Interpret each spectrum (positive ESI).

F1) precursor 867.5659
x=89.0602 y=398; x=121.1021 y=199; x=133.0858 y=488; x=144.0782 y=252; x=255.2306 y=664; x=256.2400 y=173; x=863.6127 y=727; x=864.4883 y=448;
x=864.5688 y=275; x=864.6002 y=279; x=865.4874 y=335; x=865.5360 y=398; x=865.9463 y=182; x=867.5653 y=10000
Tentative composition C42H84NaO16+. This ion alone may not settle the call. RT = 404 s

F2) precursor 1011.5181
x=709.4344 y=901; x=711.4111 y=1254; x=712.4056 y=1049 (C37H60O13+•); x=771.4255 y=1331 (C41H64NaO12+); x=772.4302 y=944; x=831.4491 y=1028 (C43H68NaO14+ loss of C6H12O6); x=889.4952 y=887; x=891.4899 y=817;
x=949.5073 y=1176 (C48H78NaO17+ loss of CH2O3); x=951.4904 y=2190 (C47H76NaO18+ loss of C2H4O2); x=952.5149 y=1091; x=1007.5301 y=1169; x=1009.5325 y=3733; x=1011.5129 y=10000 (C49H80NaO20+ (precursor))
Tentative composition C49H80NaO20+. This scan alone may not settle the call. RT = 406 s

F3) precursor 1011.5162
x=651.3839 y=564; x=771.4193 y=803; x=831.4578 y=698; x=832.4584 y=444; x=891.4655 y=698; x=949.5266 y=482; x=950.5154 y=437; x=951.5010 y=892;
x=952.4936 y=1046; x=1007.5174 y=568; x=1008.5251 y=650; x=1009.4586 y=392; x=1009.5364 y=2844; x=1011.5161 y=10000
Tentative composition C49H80NaO20+. RT = 406 s

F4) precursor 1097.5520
x=737.4269 y=733; x=797.4432 y=555 (C43H66NaO12+); x=857.4694 y=1753; x=858.4722 y=580; x=915.5022 y=720 (C48H76NaO15+ loss of C5H10O7); x=917.4921 y=1103; x=977.5088 y=1395; x=1035.5305 y=829;
x=1036.5480 y=701 (C50H84O22+•); x=1037.5311 y=1536; x=1038.5331 y=752; x=1094.6117 y=593; x=1095.5659 y=3059; x=1097.5555 y=10000 (C53H86NaO22+ (precursor))
Tentative composition C53H86NaO22+. This scan alone may not settle the call. RT = 411 s

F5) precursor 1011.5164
x=171.1183 y=739; x=591.3686 y=765 (C28H56NaO11+); x=709.4331 y=596; x=711.4085 y=1429; x=712.4231 y=704; x=831.4502 y=1498 (C43H68NaO14+ loss of C6H12O6); x=832.4476 y=657 (C41H68O17+•); x=891.4840 y=894;
x=949.5096 y=908 (C48H78NaO17+ loss of CH2O3); x=951.4879 y=1409 (C47H76NaO18+ loss of C2H4O2); x=1007.5267 y=1517; x=1008.5231 y=765; x=1009.5287 y=3848; x=1011.5170 y=10000 (C49H80NaO20+ (precursor))
Tentative composition C49H80NaO20+. This scan alone may not settle the call. RT = 405 s

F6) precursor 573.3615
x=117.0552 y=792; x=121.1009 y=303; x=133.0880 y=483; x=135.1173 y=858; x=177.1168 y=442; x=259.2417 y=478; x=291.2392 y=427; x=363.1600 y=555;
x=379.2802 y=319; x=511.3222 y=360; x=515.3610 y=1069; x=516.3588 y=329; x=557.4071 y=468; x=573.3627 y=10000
Tentative composition C28H54NaO10+. This scan alone may not settle the call. RT = 410 s

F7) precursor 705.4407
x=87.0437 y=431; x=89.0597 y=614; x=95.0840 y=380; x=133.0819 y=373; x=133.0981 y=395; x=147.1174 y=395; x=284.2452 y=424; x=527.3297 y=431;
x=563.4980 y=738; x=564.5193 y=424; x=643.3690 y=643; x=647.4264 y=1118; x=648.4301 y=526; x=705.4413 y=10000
Composition C34H66NaO13+; not identified further. This scan alone may not settle the call. RT = 407 s

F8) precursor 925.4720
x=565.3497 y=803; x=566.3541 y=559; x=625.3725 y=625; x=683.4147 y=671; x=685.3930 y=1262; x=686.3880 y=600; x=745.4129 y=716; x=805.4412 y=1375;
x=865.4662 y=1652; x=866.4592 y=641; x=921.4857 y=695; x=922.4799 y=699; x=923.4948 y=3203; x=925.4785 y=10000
Tentative composition C45H74NaO18+. This scan alone may not settle the call. RT = 406 s

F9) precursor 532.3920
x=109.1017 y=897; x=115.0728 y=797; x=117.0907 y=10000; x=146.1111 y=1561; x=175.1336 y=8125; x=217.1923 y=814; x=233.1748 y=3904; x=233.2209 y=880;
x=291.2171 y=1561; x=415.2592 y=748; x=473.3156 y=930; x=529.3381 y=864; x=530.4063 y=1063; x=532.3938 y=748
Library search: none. Formula: undetermined. Fragments with one fitting formula: 109.1017 C8H13+. RT = 414 s

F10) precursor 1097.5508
x=737.4301 y=1021; x=798.4535 y=593; x=855.4814 y=556; x=857.4679 y=929; x=858.4715 y=532 (C45H71NaO14+•); x=917.4888 y=984; x=975.5364 y=581; x=977.5078 y=1541;
x=1037.5300 y=2323; x=1038.5291 y=984 (C51H83NaO20+•); x=1093.5646 y=1058; x=1094.5591 y=501; x=1095.5718 y=3252; x=1097.5525 y=10000 (C53H86NaO22+ (precursor))
Tentative composition C53H86NaO22+. This scan alone may not settle the call. RT = 409 s

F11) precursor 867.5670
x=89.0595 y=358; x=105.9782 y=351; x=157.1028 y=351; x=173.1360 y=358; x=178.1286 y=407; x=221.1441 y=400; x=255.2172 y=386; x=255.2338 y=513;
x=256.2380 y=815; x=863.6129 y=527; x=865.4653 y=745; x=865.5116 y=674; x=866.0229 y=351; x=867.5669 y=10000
Tentative composition C42H84NaO16+. This ion alone may not settle the call. RT = 405 s

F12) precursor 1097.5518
x=677.3975 y=624; x=737.4257 y=668; x=797.4484 y=668; x=857.4597 y=713; x=917.4882 y=1142; x=975.5455 y=596; x=977.4968 y=635; x=978.5184 y=847;
x=1035.5411 y=518 (C50H83O22+ loss of C3H3Na); x=1037.5400 y=1115; x=1038.5417 y=819 (C53H82O20+•); x=1093.5420 y=1042; x=1095.5768 y=2808; x=1097.5554 y=10000 (C53H86NaO22+ (precursor))
Tentative composition C53H86NaO22+. This scan alone may not settle the call. RT = 412 s

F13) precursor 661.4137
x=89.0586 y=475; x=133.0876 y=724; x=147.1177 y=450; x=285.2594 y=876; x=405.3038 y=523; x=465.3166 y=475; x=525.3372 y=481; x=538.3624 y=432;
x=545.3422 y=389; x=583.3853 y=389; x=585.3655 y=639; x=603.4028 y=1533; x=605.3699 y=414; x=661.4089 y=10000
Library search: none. Formula: undetermined. Fragments with one fitting formula: 89.0586 C4H9O2+. Possible markers: 89.0586 (polyethylene glycol unit). RT = 408 s

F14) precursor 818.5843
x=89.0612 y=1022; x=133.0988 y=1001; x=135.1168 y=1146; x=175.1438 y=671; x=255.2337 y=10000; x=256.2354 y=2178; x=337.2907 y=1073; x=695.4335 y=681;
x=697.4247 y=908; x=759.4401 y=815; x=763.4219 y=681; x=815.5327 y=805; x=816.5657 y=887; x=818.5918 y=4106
Tentative composition C40H84NO15+. This scan alone may not settle the call. RT = 406 s

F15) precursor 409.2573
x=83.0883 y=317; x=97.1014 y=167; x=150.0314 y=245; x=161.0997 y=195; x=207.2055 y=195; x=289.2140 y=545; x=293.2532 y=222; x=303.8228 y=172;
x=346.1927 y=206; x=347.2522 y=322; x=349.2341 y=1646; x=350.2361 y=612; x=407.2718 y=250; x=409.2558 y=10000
Tentative composition C23H37O6+. This scan alone may not settle the call. RT = 412 s

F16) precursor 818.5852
x=89.0589 y=1205 (C4H9O2+); x=133.0882 y=1460; x=135.1168 y=858 (C10H15+); x=255.2325 y=10000 (C16H31O2+); x=256.2357 y=1824; x=337.2887 y=1006 (C25H37+); x=397.3099 y=1081 (C27H41O2+); x=517.3497 y=833;
x=637.3933 y=1031; x=697.4144 y=1469; x=757.4379 y=2054; x=758.4507 y=1229; x=815.4786 y=899; x=818.5867 y=6792 (C40H84NO15+ (precursor))
[M+NH4]+ of C40H80O15; a weak lead is CCCCCCCCCCCCCC(=O)OCCOCCOCCOCCOCCOCCOCCOCCOCCOCCOCCOCCOCCO or something close to it. This scan alone may not settle the call. RT = 405 s.
Candidates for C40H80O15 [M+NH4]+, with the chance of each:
- CCCCCCCCCCCCCC(=O)OCCOCCOCCOCCOCCOCCOCCOCCOCCOCCOCCOCCOCCO, p=0.63
- none of these, p=0.37

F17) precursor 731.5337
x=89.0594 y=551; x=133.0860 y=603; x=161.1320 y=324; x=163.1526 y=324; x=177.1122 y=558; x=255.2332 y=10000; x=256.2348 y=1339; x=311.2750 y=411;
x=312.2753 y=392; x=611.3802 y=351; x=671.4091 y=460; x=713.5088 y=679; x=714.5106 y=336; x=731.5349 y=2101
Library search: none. Formula: undetermined. Fragments with one fitting formula: 89.0594 C4H9O2+. RT = 407 s

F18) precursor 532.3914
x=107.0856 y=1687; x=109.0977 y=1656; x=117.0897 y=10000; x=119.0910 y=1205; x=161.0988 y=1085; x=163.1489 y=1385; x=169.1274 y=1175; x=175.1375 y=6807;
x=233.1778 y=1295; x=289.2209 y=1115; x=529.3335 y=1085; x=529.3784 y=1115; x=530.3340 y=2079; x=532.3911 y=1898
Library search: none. Formula: undetermined. Fragments with one fitting formula: 107.0856 C8H11+. RT = 413 s

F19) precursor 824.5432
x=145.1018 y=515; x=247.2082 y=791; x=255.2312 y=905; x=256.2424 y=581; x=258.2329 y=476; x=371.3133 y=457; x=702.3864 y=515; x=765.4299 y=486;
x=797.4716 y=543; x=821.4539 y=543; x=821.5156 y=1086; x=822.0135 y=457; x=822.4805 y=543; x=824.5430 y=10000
Tentative composition C45H79NO10P+. RT = 406 s

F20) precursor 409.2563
x=81.0686 y=117; x=83.0084 y=181; x=83.0872 y=113; x=109.0999 y=136; x=151.1473 y=203 (C11H19+); x=211.1724 y=151; x=231.2162 y=143; x=247.7730 y=120;
x=289.2118 y=154 (C17H30NaO2+ loss of C4H8O4); x=349.2361 y=1355; x=350.2310 y=188; x=351.7064 y=128; x=407.2685 y=120; x=409.2568 y=10000 (C21H38NaO6+ (precursor))
Tentative composition C21H38NaO6+. RT = 407 s

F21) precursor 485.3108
x=102.0670 y=195; x=123.1175 y=184 (C9H15+); x=133.0855 y=598; x=139.1090 y=201 (C7H16NaO+); x=147.1165 y=178 (C11H15+); x=149.1319 y=184 (C11H17+); x=217.1969 y=167; x=275.1093 y=1288 (C10H20NaO7+);
x=287.2400 y=190; x=305.2426 y=322 (C18H34NaO2+ loss of C6H12O6); x=306.2571 y=270; x=427.2959 y=236; x=481.4356 y=207; x=485.3089 y=10000 (C24H46NaO8+ (precursor))
Tentative composition C24H46NaO8+. This scan alone may not settle the call. RT = 411 s.
Candidates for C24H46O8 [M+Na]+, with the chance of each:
- CCCCCCCCCCCCCC(=O)OCCOCCOCCOCCOCC(=O)O (in silico), p=0.11
- none of these, p=0.89

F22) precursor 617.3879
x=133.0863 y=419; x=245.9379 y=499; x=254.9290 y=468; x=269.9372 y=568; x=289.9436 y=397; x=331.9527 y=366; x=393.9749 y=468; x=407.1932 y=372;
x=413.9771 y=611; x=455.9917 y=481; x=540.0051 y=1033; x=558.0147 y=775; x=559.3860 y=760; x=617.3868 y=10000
Tentative composition C30H58NaO11+. This scan alone may not settle the call. RT = 409 s

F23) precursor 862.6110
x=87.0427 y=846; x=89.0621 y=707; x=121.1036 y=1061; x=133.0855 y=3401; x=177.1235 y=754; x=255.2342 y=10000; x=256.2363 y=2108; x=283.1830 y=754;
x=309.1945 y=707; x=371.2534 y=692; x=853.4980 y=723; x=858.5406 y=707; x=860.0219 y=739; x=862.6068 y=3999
Tentative composition C42H88NO16+. This scan alone may not settle the call. RT = 404 s

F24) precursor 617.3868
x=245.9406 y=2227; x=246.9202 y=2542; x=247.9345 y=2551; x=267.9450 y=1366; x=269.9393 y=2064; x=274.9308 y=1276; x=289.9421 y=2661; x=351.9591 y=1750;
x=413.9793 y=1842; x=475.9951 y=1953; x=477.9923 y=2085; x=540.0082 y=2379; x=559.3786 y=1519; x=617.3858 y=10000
Tentative composition C30H58NaO11+. This scan alone may not settle the call. Much of the strong signal is not assigned to this ion. RT = 411 s

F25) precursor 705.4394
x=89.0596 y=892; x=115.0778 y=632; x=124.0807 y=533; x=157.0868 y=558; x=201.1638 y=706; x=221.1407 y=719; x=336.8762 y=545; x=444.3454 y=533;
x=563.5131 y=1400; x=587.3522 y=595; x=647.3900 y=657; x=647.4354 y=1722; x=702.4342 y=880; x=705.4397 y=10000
Composition C34H66NaO13+; not identified further. This scan alone may not settle the call. RT = 409 s

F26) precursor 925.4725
x=133.0868 y=353; x=505.3320 y=280; x=565.3465 y=510 (C33H50NaO6+); x=566.3501 y=308; x=625.3677 y=1227 (C35H54NaO8+); x=685.3964 y=804; x=745.4122 y=759 (C39H62NaO12+ loss of C6H12O6); x=805.4342 y=909;
x=863.5028 y=332; x=864.4814 y=402 (C44H73NaO15+•); x=865.4519 y=1534 (C43H70NaO16+ loss of C2H4O2); x=866.4569 y=822 (C43H71NaO16+•); x=923.4957 y=3450; x=925.4800 y=10000 (C45H74NaO18+ (precursor))
Tentative composition C45H74NaO18+. This scan alone may not settle the call. RT = 413 s

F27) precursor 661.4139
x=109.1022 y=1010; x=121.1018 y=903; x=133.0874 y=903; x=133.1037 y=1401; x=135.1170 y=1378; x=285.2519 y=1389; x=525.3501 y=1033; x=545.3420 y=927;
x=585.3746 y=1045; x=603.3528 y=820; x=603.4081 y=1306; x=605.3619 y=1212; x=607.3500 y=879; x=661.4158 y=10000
Composition C32H62NaO12+; not identified further. This scan alone may not settle the call. RT = 410 s

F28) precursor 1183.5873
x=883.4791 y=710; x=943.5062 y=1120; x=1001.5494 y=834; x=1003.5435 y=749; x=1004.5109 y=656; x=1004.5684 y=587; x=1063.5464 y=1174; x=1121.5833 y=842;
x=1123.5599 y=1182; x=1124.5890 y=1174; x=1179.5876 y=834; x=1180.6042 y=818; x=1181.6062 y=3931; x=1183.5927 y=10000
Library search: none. Formula: undetermined. Losses from the precursor: C2H4O2 to 1123.5599. RT = 413 s

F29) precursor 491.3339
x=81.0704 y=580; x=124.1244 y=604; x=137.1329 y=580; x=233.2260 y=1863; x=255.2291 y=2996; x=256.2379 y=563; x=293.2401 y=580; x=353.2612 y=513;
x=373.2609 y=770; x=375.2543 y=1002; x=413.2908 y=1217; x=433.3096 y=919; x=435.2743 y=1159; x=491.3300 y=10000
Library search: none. Formula: undetermined. Fragments with one fitting formula: 137.1329 C10H17+, 81.0704 C6H9+. RT = 413 s

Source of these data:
Sample origin: Homo sapiens
Mass spectrometer: maXis impact HD
Sample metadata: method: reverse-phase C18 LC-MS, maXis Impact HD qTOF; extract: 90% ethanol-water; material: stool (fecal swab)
Dataset: American Gut Phase 1 - Metabolomics
Keywords: human, stool, fecal, metabolome
MassIVE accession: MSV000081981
